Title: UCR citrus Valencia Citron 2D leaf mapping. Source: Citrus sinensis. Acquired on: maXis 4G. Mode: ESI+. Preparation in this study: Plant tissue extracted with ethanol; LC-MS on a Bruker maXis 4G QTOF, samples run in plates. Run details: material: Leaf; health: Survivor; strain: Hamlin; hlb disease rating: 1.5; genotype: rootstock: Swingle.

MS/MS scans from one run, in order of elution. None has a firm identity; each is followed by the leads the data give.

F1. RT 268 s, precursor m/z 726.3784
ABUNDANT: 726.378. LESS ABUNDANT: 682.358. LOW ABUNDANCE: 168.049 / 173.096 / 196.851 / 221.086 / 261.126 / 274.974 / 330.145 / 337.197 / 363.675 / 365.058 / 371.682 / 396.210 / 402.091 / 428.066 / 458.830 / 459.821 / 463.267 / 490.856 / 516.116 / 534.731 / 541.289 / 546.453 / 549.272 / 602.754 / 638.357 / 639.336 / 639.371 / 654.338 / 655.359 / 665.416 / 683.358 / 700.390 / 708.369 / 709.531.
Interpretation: Losses from the precursor: H2O to 708.369. Best ion formula, uncertain: C34H53N7NaO9+. Another ion of the same compound would help confirm this.

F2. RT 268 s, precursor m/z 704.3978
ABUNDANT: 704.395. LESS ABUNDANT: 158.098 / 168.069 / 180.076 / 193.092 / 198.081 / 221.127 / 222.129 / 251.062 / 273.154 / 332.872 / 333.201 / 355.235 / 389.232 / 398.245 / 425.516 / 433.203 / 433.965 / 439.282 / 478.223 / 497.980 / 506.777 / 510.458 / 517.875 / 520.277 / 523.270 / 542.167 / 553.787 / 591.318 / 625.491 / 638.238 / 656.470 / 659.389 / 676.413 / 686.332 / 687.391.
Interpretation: Ion C34H54N7O9+, likely [M+H]+ of C34H53N7O9; structure open. This scan alone may not settle the call. Confidence 0.83.

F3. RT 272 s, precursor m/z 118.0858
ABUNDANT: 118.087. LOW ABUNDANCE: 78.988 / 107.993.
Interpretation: Ion formula C5H12NO2+; adduct and structure open. This scan alone may not settle the call.

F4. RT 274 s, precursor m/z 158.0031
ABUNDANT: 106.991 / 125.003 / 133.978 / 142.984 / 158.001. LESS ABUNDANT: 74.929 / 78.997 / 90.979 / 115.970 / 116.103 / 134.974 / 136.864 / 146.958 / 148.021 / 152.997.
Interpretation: Likely inorganic or metal-containing ion. Confidence 0.80.

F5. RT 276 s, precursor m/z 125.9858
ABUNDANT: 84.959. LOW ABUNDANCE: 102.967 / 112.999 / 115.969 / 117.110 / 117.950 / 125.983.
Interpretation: Reads as calcium adduct ion (CaC3H4NO2+). This scan alone may not settle the call. Confidence 0.86.

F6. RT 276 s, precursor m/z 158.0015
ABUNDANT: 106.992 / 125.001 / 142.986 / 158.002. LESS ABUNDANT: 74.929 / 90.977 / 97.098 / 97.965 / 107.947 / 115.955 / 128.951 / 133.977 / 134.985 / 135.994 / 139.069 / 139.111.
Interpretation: Likely inorganic or metal-containing ion. This scan alone may not settle the call. Confidence 0.78.

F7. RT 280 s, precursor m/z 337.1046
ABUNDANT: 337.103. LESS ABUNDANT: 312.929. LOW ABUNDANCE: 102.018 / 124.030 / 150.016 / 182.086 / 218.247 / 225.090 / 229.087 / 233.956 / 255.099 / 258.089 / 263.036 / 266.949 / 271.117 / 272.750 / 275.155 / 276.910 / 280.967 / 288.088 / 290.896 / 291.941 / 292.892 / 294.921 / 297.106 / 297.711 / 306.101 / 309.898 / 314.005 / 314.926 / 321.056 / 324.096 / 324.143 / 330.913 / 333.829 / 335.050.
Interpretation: Ion formula C18H18NaO5+; adduct and structure open. Another ion of the same compound would help confirm this.

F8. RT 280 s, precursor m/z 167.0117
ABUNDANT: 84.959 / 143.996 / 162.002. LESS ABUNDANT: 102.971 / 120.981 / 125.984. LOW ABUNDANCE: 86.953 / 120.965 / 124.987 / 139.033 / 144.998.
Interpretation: Likely inorganic or metal-containing ion. Confidence 0.80.

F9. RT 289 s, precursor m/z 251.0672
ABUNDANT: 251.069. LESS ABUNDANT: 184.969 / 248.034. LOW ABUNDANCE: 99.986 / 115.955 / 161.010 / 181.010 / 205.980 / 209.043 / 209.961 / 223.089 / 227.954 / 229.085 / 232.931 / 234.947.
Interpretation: Ion formula C14H12NaO3+; adduct and structure open. Another ion of the same compound would help confirm this.

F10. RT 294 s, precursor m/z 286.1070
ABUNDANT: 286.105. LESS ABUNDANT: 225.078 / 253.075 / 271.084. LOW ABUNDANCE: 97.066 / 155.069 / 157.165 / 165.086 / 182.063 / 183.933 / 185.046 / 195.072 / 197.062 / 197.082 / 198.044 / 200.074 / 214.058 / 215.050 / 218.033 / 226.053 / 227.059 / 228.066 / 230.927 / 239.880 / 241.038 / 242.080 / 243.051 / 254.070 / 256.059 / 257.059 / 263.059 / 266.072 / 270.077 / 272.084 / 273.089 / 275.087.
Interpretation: Tentatively Arborinine, COc1cc2c(c(O)c1OC)c(=O)c1ccccc1n2C or a related isomer (C16H15NO4, [M+H]+). Confidence 0.69.
Possible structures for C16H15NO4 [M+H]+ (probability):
  Arborinine, COc1cc2c(c(O)c1OC)c(=O)c1ccccc1n2C: 0.25
  2-hydroxy-1,3-dimethoxy-10-methylacridin-9-one, COc1cc2c(c(OC)c1O)c(=O)c1ccccc1n2C: 0.24
  1-Hydroxy-3,4-dimethoxy-10-methylacridan-9-one, COc1cc(O)c2c(=O)c3ccccc3n(C)c2c1OC: 0.08
  3-hydroxy-1,2-dimethoxy-10-methylacridin-9-one, COc1c(O)cc2c(c1OC)c(=O)c1ccccc1n2C: 0.05
  other: 0.38

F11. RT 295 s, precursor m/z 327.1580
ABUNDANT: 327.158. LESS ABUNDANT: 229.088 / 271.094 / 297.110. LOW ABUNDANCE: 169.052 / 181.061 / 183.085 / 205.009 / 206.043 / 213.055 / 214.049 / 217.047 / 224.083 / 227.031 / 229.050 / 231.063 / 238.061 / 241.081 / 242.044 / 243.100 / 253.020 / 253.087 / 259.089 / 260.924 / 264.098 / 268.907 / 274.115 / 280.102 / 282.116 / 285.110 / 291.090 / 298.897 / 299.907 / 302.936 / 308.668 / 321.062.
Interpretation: Losses from the precursor: C3H6 to 285.110, C4H8 to 271.094. Ion C20H23O4+, likely [M+H]+ of C20H22O4; structure open.

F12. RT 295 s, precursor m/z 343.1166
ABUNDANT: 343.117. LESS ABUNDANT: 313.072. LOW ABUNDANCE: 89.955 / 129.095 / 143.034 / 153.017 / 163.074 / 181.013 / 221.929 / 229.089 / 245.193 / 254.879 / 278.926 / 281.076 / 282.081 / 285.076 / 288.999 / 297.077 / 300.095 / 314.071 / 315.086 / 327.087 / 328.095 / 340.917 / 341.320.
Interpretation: Ion C19H19O6+, likely [M+H]+ of C19H18O6; structure open. Confidence 0.84.

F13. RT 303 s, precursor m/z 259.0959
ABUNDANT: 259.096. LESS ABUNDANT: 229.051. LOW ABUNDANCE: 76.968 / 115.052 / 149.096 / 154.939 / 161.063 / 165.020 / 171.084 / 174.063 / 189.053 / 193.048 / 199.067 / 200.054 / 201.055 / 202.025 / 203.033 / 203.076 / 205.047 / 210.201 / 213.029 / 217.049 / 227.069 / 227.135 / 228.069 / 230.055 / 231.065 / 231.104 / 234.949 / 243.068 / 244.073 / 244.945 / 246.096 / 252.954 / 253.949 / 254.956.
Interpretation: Losses from the precursor: C2H4 to 231.065, CH4O to 227.069, C3H6 to 217.049. Ion C15H15O4+, likely [M+H]+ of C15H14O4; structure open. Confidence 0.81.
Possible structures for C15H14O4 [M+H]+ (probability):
  Xanthoxyletin, COc1c2c(cc3oc(=O)ccc13)OC(C)(C)C=C2: 0.10
  5-Methoxyseselin, COc1cc2c(c3oc(=O)ccc13)C=CC(C)(C)O2: 0.04
  Alloxanthoxyletin, COc1cc2oc(=O)ccc2c2c1C=CC(C)(C)O2: 0.04
  other: 0.82

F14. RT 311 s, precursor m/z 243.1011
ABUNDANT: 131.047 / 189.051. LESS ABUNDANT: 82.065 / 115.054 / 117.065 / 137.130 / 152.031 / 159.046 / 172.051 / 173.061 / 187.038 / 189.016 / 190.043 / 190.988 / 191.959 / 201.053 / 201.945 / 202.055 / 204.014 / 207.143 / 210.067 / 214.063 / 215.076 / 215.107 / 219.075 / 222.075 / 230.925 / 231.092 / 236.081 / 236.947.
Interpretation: Losses from the precursor: CO to 215.107, C3H6 to 201.053, C4H8 to 187.038. By mass alone: 115.054 C9H7+, 82.065 C5H8N+. No confident formula. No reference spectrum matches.

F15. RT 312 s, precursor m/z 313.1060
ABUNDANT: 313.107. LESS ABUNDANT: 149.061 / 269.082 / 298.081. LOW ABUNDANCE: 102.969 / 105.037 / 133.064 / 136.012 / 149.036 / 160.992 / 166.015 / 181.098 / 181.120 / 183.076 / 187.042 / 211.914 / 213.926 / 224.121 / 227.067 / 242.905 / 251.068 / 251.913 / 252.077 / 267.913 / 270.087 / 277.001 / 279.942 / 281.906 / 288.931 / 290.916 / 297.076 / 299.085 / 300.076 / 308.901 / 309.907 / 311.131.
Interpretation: Ion C18H17O5+, likely [M+H]+ of C18H16O5; structure open.

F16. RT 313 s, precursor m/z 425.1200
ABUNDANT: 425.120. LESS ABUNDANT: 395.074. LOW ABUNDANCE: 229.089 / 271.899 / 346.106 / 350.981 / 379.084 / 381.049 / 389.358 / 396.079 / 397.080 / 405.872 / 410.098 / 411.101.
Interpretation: Ion C21H22NaO8+, likely [M+Na]+ of C21H22O8; structure open. This scan alone may not settle the call. Confidence 0.84.
